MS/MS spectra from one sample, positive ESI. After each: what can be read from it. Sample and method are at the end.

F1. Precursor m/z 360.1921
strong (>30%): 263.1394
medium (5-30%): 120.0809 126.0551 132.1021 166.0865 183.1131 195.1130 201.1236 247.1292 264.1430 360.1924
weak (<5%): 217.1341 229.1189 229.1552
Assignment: Tentatively Pro-Pro-Phe, O=C(O)C(Cc1ccccc1)NC(=O)C1CCCN1C(=O)C1CCCN1 or a related isomer (C19H25N3O4, [M+H]+). (p = 0.53). RT = 2.2 min.
Peaks:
  120.0809 C8H10N+
  126.0551 C6H8NO2+
  132.1021 C6H14NO2+
  166.0865 C9H12NO2+
  183.1131 C9H15N2O2+
  195.1130 C10H15N2O2+
  201.1236 C9H17N2O3+
  229.1189 C10H17N2O4+
  263.1394 C14H19N2O3+ loss of C5H7NO
  360.1924 precursor
Ranked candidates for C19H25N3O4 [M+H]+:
  Pro-Pro-Phe, O=C(O)C(Cc1ccccc1)NC(=O)C1CCCN1C(=O)C1CCCN1: 0.53
  Pro-Phe-Pro, O=C(NC(Cc1ccccc1)C(=O)N1CCCC1C(=O)O)C1CCCN1: 0.07
  Phe-Pro-Pro, NC(Cc1ccccc1)C(=O)N1CCCC1C(=O)N1CCCC1C(=O)O: 0.03
  none of these: 0.37

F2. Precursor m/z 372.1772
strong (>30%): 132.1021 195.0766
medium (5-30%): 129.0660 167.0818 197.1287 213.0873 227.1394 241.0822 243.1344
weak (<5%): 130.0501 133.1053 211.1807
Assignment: Likely formula C16H25N3O7 ([M+H]+, ion C16H26N3O7+). (p = 0.73). RT = 2.2 min.
Peaks:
  129.0660 C5H9N2O2+
  130.0501 C5H8NO3+
  132.1021 C6H14NO2+
  167.0818 C8H11N2O2+
  195.0766 C9H11N2O3+
  197.1287 C10H17N2O2+
  213.0873 C9H13N2O4+
  227.1394 C11H19N2O3+
  241.0822 C10H13N2O5+
  243.1344 C11H19N2O4+
Ranked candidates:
  Glu-Glu-Ile, CCC(C)C(NC(=O)C(CCC(=O)O)NC(=O)C(N)CCC(=O)O)C(=O)O as [M+H-H2O]+: 0.05
  Glu-Glu-Leu, CC(C)CC(NC(=O)C(CCC(=O)O)NC(=O)C(N)CCC(=O)O)C(=O)O as [M+H-H2O]+: 0.04
  CCC(C)C(NC(=O)C(CCC(=O)O)NC(=O)C1CCC(=O)N1)C(=O)O as [M+H]+ (in silico): 0.04
  none of these: 0.87

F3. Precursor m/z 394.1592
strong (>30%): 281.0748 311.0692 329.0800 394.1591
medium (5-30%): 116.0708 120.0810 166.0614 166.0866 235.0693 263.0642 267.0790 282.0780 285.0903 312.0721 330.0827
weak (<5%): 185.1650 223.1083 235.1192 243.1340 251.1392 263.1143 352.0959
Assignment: Ion formula probably C16H25N3NaO7+. (p = 0.58). RT = 2.2 min.
Peaks:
  116.0708 C5H10NO2+
  120.0810 C8H10N+
  166.0614 C7H8N3O2+
  166.0866 C9H12NO2+
  185.1650 C10H21N2O+
  235.0693 C9H12N2NaO4+
  251.1392 C13H19N2O3+
  263.0642 C10H12N2NaO5+
  281.0748 C10H14N2NaO6+
  394.1591 precursor

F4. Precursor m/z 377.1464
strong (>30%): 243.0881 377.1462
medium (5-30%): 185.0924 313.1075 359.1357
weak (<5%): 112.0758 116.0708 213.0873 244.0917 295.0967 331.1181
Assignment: Likely Riboflavin, Cc1cc2nc3c(=O)[nH]c(=O)nc-3n(CC(O)C(O)C(O)CO)c2cc1C (C17H20N4O6, [M+H]+). Likely class: Pteridines and derivatives. (p = 0.86). RT = 2.3 min.
Peaks:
  112.0758 C6H10NO+
  185.0924 C8H13N2O3+
  243.0881 C12H11N4O2+ (piece *n1c2nc(=O)[nH]c(=O)c-2nc2cc(C)c(C)cc21)
  359.1357 C17H19N4O5+ loss of H2O
  377.1462 precursor
Ranked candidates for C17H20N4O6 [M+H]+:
  Riboflavin, Cc1cc2nc3c(=O)[nH]c(=O)nc-3n(CC(O)C(O)C(O)CO)c2cc1C: 0.86
  none of these: 0.14

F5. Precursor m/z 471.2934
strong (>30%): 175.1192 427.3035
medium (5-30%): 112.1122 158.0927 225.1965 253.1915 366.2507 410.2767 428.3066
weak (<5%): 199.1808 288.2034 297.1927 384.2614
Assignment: Losses from the precursor: CO2 to 427.3035. By mass alone: 158.0927 C6H12N3O2+, 112.1122 C7H14N+. Tentative formulas, best first: C21H39N6O6+ (88% of fragment height). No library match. RT = 2.3 min

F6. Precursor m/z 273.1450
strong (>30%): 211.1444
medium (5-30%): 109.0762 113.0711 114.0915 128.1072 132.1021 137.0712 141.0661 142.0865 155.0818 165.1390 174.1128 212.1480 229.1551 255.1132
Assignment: Likely formula C12H20N2O5 ([M+H]+, ion C12H21N2O5+). (p = 0.74). RT = 2.3 min.
Peaks:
  109.0762 C6H9N2+
  113.0711 C5H9N2O+
  114.0915 C6H12NO+
  128.1072 C7H14NO+
  132.1021 C6H14NO2+
  137.0712 C7H9N2O+
  141.0661 C6H9N2O2+
  142.0865 C7H12NO2+
  155.0818 C7H11N2O2+
  165.1390 C10H17N2+
  174.1128 C8H16NO3+ loss of C4H5NO2
  211.1444 C11H19N2O2+ loss of CH2O3
  229.1551 C11H21N2O3+ loss of CO2

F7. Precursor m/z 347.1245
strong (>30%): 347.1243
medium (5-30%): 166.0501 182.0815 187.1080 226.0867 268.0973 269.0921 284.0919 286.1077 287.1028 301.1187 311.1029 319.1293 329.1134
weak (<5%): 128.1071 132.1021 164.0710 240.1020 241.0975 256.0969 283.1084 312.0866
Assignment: Likely formula C17H18N2O6 ([M+H]+, ion C17H19N2O6+). (p = 0.77). RT = 2.3 min.
Peaks:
  128.1071 C7H14NO+
  164.0710 C9H10NO2+
  166.0501 C8H8NO3+
  182.0815 C9H12NO3+
  226.0867 C14H12NO2+
  240.1020 C15H14NO2+
  241.0975 C14H13N2O2+
  256.0969 C15H14NO3+ loss of C2H5NO3
  268.0973 C16H14NO3+ loss of CH5NO3
  269.0921 C15H13N2O3+ loss of C2H6O3
  283.1084 C16H15N2O3+ loss of CH2O2 + H2O
  284.0919 C16H14NO4+ loss of CH5NO2
  286.1077 C16H16NO4+ loss of CH3NO2
  287.1028 C15H15N2O4+ loss of C2H4O2
  301.1187 C16H17N2O4+ loss of CH2O2
  311.1029 C17H15N2O4+ loss of 2 H2O
  312.0866 C17H14NO5+ loss of H2O + NH3
  319.1293 C16H19N2O5+ loss of CO
  329.1134 C17H17N2O5+ loss of H2O
  347.1243 precursor

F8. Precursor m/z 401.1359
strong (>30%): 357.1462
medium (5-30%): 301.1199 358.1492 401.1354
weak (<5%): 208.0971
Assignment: Reads as iron adduct ion (FeC16H29N2O6+). This scan alone may not settle the call. (p = 0.71). RT = 2.3 min

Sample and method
Organism: Chryseobacterium sp. YR221
Mass spectrometer: Q Exactive
Strain: Chryseobacterium sp. YR221
Material: culture supernatant
Medium: R2A
Method: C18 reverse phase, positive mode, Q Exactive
Extract: methanol-water (1:1)
Title: Populus trees 153 microbial isolates
